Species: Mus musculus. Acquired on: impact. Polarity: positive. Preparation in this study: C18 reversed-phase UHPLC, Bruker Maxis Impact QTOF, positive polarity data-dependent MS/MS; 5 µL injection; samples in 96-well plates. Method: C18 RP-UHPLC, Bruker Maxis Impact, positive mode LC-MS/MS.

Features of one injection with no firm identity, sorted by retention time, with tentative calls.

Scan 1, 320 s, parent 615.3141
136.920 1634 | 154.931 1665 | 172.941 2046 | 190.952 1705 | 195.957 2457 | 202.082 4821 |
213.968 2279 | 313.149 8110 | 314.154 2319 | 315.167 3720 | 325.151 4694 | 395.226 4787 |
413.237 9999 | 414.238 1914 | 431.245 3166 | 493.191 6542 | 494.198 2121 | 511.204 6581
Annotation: Tentatively Urobilinogen, CCC1=C(C)C(Cc2[nH]c(Cc3[nH]c(CC4NC(=O)C(C)=C4CC)c(C)c3CCC(=O)O)c(CCC(=O)O)c2C)NC1=O (C33H44N4O6, [M+Na]+). A better scan would help confirm this.
Structure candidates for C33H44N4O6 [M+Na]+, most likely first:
  Urobilinogen, CCC1=C(C)C(Cc2[nH]c(Cc3[nH]c(CC4NC(=O)C(C)=C4CC)c(C)c3CCC(=O)O)c(CCC(=O)O)c2C)NC1=O: 69%
  CCC1=C(C)C(Cc2[nH]c(Cc3[nH]c(CC4NC(=O)C(CC)=C4C)c(C)c3CCC(=O)O)c(CCC(=O)O)c2C)NC1=O: 7%
  none of these: 24%

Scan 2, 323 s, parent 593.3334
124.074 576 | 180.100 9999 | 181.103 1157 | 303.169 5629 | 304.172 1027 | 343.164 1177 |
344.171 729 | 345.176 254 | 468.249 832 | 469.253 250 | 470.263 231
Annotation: Tentatively Urobilinogen, CCC1=C(C)C(Cc2[nH]c(Cc3[nH]c(CC4NC(=O)C(C)=C4CC)c(C)c3CCC(=O)O)c(CCC(=O)O)c2C)NC1=O (C33H44N4O6, [M+H]+).
Structure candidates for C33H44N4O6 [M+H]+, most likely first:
  Urobilinogen, CCC1=C(C)C(Cc2[nH]c(Cc3[nH]c(CC4NC(=O)C(C)=C4CC)c(C)c3CCC(=O)O)c(CCC(=O)O)c2C)NC1=O: 65%
  CCC1=C(C)C(Cc2[nH]c(Cc3[nH]c(CC4NC(=O)C(CC)=C4C)c(C)c3CCC(=O)O)c(CCC(=O)O)c2C)NC1=O: 6%
  none of these: 29%

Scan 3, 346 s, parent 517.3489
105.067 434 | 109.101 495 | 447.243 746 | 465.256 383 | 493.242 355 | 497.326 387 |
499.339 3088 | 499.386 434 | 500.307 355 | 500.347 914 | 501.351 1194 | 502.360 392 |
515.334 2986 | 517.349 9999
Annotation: Best ion formula, uncertain: C29H50NaO6+.

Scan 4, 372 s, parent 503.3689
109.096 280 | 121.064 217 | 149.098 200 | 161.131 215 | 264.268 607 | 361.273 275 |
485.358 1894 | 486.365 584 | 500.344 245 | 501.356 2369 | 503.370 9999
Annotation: Best ion formula, uncertain: C29H52NaO5+.

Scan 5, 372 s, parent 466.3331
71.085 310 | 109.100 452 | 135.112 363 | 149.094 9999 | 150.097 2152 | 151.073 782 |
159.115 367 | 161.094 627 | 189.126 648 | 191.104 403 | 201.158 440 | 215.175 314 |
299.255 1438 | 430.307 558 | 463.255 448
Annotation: Composition C27H48NO3S+; not identified further. Class: Steroids and steroid derivatives. A better scan would help confirm this.

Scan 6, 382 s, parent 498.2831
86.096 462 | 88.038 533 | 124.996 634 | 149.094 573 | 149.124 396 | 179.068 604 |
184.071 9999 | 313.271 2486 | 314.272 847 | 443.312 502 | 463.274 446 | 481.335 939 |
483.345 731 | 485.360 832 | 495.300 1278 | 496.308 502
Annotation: Likely the lipid LPS 16:0 (C22H44NO9P, [M+H]+). A better scan would help confirm this.

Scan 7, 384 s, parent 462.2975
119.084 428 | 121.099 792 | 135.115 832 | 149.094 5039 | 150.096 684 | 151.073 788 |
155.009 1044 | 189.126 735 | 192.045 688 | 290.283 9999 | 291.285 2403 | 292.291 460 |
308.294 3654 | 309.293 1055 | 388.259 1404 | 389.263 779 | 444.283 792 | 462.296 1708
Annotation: Likely the lipid LPE O-18:3 (C23H44NO6P, [M+H]+).

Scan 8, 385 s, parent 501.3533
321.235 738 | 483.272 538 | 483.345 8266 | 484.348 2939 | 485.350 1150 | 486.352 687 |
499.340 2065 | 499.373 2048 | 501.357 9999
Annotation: Candidate ion formulas, none certain: C31H49O5+ 0.72. Top candidate: [M+H]+ of C31H48O5.

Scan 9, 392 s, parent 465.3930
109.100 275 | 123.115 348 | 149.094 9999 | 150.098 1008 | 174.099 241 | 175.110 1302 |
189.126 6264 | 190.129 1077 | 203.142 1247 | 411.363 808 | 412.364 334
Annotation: Ion C29H53O4+, likely [M+H]+ of C29H52O4; structure open.

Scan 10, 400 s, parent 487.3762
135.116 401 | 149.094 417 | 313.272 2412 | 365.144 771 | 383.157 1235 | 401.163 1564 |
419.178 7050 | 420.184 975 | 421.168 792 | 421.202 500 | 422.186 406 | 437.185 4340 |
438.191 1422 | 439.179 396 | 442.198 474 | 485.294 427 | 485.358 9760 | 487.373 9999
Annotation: Best ion formula, uncertain: C29H52NaO4+. Another ion of the same compound would help confirm this.

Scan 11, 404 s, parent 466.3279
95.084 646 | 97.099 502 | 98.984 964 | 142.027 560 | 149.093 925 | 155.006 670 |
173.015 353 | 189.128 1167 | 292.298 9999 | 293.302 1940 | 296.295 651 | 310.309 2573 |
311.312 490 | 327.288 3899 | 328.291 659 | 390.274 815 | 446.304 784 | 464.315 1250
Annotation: Likely the lipid LPE O-18:1 (C23H48NO6P, [M+H]+).

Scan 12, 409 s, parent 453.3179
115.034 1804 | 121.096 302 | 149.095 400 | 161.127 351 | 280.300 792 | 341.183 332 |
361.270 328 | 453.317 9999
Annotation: Ion C24H46NaO6+, likely [M+Na]+ of C24H46O6; structure open. A better scan would help confirm this.

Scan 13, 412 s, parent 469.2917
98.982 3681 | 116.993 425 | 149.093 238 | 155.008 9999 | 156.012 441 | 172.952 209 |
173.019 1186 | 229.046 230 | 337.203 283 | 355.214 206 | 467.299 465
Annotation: Tentatively the lipid LPG O-16:1 (C22H45O8P, [M+H]+).

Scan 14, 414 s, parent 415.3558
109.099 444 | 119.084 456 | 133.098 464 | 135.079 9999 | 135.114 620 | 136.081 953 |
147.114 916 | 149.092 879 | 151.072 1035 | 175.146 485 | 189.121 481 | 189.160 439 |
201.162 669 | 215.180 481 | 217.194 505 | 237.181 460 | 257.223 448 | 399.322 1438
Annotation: Candidate ion formulas, none certain: C28H47O2+ 0.71.

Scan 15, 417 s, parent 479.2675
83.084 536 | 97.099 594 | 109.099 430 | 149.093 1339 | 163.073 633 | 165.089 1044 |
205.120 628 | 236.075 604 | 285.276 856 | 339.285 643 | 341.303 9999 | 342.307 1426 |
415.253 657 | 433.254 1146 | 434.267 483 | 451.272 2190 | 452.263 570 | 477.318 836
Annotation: Neutral losses: CO to 451.272. Fragments with one fitting formula: 83.084 C6H11+.

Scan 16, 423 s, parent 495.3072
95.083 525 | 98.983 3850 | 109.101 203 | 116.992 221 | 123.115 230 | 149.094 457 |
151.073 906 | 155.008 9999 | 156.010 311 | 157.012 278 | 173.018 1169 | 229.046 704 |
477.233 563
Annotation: Ion C24H48O8P+, likely [M+H]+ of C24H47O8P; structure open. Class: Glycerophospholipids.

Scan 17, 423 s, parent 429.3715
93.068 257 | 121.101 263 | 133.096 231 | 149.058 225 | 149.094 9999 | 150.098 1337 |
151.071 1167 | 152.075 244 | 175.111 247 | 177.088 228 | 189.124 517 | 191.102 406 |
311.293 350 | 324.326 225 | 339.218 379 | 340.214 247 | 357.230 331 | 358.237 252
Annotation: Best ion formula, uncertain: C29H49O2+. A better scan would help confirm this.

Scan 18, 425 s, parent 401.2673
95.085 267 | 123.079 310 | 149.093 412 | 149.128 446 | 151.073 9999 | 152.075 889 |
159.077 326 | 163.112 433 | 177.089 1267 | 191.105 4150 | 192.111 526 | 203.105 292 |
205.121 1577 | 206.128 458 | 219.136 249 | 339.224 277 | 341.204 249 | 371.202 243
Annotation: Tentatively 11'-carboxy-gamma-tocotrienol, CC(=CCCC1(C)CCc2cc(O)c(C)c(C)c2O1)CCC=C(C)CCC(=O)O (C25H36O4, [M+H]+).
Structure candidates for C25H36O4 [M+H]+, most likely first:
  11'-carboxy-gamma-tocotrienol, CC(=CCCC1(C)CCc2cc(O)c(C)c(C)c2O1)CCC=C(C)CCC(=O)O: 53%
  none of these: 47%

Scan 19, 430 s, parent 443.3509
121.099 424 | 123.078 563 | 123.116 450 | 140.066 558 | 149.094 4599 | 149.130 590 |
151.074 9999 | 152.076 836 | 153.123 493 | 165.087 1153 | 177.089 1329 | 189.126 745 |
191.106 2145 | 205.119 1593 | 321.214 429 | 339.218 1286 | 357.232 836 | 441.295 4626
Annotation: Ion C29H47O3+, likely [M+H]+ of C29H46O3; structure open.

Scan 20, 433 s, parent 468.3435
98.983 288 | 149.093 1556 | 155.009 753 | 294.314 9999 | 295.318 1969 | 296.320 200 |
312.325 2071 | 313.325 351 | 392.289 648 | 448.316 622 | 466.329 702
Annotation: Likely the lipid LPE O-18:0 (C23H50NO6P, [M+H]+).

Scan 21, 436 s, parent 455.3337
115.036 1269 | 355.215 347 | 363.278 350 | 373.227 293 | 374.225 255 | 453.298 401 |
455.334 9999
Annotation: Best ion formula, uncertain: C24H48NaO6+. A better scan would help confirm this.

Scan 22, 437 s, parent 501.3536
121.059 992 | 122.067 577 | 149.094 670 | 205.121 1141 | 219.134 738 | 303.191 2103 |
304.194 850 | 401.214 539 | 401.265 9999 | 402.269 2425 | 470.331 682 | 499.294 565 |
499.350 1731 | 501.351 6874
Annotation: [M+Na]+ of C29H50O5; a weak lead is Cc1c(C)c2c(c(C)c1O)CCC(C)(CCCC(C)CCCC(C)(O)CCC(O)C(C)(C)O)O2 or something close to it. Another ion of the same compound would help confirm this.

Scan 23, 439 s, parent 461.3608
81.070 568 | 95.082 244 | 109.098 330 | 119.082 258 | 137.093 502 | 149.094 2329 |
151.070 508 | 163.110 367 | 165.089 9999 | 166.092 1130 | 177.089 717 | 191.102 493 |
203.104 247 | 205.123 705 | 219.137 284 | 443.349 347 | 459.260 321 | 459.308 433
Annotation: [M+H]+ of C29H48O4; a weak lead is 13'-carboxy-alpha-tocopherol, Cc1c(C)c2c(c(C)c1O)CCC(C)(CCCC(C)CCCC(C)CCCC(C)C(=O)O)O2 or something close to it. A better scan would help confirm this.
Structure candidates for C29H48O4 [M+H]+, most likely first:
  13'-carboxy-alpha-tocopherol, Cc1c(C)c2c(c(C)c1O)CCC(C)(CCCC(C)CCCC(C)CCCC(C)C(=O)O)O2: 51%
  none of these: 49%

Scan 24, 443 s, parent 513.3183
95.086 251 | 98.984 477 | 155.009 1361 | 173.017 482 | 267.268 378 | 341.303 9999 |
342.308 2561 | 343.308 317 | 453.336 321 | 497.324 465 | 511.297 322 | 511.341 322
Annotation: Likely the lipid LPG 18:0 (C24H49O9P, [M+H]+).

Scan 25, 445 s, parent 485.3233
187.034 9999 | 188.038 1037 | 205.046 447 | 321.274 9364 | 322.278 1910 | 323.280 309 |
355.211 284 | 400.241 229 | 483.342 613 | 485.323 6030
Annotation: Best ion formula, uncertain: C28H46NaO5+.
